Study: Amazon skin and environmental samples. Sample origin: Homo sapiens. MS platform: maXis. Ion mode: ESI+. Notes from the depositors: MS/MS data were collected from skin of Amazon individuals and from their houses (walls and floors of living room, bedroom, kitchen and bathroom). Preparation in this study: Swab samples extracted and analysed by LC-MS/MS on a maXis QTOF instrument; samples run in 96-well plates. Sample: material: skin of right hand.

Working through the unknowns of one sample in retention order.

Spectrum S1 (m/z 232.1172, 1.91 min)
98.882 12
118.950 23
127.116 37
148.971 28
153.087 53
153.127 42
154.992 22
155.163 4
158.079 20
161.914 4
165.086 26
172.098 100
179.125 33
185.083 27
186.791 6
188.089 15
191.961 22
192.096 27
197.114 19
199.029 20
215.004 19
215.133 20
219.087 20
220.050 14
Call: Best ion formula, uncertain: C10H18NO5+. This scan alone may not settle the call. Some main peaks are unassigned, so the spectrum may be mixed.

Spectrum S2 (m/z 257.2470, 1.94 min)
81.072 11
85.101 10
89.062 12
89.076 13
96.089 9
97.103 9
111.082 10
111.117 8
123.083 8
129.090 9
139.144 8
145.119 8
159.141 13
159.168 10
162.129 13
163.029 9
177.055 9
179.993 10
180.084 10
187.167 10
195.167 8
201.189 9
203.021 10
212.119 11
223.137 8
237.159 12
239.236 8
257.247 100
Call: Best ion formula, uncertain: C16H33O2+.

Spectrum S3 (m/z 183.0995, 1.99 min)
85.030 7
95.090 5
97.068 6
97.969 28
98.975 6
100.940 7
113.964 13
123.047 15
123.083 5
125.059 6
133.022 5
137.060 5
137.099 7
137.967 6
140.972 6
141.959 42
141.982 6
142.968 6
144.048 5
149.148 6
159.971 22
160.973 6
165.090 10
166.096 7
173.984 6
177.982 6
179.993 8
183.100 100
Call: Best ion formula, uncertain: C6H11N6O+. This scan alone may not settle the call. Some main peaks are unassigned, so the spectrum may be mixed.

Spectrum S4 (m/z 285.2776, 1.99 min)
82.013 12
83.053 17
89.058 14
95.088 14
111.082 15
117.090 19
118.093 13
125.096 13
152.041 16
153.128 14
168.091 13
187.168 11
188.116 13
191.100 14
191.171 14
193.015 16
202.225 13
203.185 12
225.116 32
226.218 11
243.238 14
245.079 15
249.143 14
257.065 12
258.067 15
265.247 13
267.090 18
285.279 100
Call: Best ion formula, uncertain: C18H37O2+. This scan alone may not settle the call. Some main peaks are unassigned, so the spectrum may be mixed.

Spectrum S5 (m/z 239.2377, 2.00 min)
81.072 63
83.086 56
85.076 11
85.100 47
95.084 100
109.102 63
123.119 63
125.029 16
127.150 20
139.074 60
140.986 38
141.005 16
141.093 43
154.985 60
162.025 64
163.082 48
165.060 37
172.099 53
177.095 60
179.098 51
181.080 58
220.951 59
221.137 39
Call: Likely formula C16H30O ([M+H]+, ion C16H31O+). Some main peaks are unassigned, so the spectrum may be mixed.

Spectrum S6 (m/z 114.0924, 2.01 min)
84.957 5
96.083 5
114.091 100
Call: Composition C6H12NO+; not identified further. This scan alone may not settle the call.

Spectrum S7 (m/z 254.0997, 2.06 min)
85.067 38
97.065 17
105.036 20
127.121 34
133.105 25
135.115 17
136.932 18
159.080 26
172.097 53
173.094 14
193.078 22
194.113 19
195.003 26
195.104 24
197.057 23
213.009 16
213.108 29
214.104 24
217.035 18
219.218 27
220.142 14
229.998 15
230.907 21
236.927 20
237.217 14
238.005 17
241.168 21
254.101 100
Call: Best ion formula, uncertain: C10H17NNaO5+. This ion alone may not settle the call. Some main peaks are unassigned, so the spectrum may be mixed.

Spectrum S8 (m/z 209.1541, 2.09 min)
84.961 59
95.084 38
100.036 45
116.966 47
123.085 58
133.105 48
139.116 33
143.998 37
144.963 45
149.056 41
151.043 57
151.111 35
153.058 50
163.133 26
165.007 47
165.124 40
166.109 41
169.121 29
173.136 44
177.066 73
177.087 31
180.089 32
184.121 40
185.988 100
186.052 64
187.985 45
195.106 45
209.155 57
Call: Best ion formula, uncertain: C13H21O2+. Some main peaks are unassigned, so the spectrum may be mixed.

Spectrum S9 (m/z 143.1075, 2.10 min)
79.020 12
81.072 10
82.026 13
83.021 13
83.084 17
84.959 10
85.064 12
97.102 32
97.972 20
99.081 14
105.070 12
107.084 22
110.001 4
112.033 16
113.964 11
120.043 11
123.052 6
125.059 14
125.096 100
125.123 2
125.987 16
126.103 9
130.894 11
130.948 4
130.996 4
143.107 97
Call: Composition C8H15O2+; not identified further.

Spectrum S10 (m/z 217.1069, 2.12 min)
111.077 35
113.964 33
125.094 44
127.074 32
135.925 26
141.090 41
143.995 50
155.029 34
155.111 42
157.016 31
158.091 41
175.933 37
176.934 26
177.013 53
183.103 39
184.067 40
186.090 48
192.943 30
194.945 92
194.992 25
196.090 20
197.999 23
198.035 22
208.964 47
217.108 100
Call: Best ion formula, uncertain: C10H17O5+. This scan alone may not settle the call. Some main peaks are unassigned, so the spectrum may be mixed.

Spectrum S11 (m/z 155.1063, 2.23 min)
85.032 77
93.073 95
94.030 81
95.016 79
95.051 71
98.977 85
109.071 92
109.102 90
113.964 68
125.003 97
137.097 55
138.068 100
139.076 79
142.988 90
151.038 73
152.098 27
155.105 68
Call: Composition C9H15O2+; not identified further.

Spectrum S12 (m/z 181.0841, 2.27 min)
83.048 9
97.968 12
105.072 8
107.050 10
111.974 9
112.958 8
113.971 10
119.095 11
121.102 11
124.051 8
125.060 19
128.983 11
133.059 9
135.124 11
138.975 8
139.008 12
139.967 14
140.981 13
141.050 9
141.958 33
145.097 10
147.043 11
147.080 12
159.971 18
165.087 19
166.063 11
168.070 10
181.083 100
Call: Composition C8H14NaO3+; not identified further. This ion alone may not settle the call. Some main peaks are unassigned, so the spectrum may be mixed.

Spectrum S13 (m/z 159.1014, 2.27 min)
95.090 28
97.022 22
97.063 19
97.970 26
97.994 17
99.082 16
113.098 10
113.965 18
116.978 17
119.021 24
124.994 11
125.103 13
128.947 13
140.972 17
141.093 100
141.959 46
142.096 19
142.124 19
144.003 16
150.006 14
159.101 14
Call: Likely formula C8H14O3 ([M+H]+, ion C8H15O3+). Some main peaks are unassigned, so the spectrum may be mixed.

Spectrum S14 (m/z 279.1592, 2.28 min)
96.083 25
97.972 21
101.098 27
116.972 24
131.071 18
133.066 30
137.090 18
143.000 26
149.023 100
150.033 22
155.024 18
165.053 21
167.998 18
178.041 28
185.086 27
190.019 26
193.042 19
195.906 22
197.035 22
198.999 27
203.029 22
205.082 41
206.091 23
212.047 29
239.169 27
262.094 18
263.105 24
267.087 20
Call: Likely formula C16H22O4 ([M+H]+, ion C16H23O4+). Some main peaks are unassigned, so the spectrum may be mixed.

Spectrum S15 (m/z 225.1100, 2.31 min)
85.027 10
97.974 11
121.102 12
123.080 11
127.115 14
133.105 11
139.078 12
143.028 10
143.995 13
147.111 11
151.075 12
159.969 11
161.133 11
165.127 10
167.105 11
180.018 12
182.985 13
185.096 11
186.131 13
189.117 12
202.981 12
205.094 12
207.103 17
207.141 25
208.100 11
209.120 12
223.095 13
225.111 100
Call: Best ion formula, uncertain: C10H18NaO4+. This scan alone may not settle the call. Some main peaks are unassigned, so the spectrum may be mixed.

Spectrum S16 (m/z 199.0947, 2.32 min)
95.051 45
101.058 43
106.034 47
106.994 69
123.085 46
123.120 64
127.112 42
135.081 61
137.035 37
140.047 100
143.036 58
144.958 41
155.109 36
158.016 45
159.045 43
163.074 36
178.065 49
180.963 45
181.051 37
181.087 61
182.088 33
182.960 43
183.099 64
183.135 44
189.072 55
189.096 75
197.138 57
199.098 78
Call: Neutral losses: 2 H2O to 163.074. No formula scored well. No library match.

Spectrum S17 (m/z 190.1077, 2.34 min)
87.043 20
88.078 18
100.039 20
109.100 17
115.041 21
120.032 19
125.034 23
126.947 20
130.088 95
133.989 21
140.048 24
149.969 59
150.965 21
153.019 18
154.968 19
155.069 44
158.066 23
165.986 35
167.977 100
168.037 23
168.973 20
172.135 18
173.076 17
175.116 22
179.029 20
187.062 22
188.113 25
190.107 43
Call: Composition C8H16NO4+; not identified further. Some main peaks are unassigned, so the spectrum may be mixed.

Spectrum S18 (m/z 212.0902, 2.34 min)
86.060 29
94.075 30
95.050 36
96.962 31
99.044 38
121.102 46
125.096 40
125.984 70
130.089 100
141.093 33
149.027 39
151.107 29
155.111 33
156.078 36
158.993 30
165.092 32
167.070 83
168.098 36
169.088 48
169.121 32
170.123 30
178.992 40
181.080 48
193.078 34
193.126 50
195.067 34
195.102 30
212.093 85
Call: Fragments with one fitting formula: 86.060 C4H8NO+. No formula scored well. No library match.

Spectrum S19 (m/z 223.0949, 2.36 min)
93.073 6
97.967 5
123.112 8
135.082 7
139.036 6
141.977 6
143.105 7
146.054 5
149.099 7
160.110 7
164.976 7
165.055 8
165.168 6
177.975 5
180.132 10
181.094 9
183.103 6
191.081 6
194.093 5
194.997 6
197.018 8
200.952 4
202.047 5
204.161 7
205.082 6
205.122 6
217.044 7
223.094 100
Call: Best ion formula, uncertain: C10H16NaO4+. This scan alone may not settle the call.
